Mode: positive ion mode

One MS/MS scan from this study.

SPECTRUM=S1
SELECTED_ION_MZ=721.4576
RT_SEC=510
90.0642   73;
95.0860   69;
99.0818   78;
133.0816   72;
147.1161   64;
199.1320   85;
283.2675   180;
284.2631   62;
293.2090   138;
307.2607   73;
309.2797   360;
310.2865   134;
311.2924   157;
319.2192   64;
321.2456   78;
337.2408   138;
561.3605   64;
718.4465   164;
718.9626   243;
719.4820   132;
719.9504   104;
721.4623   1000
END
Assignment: Low-mass fragments fit 147.1161 C11H15+, 95.0860 C7H11+.
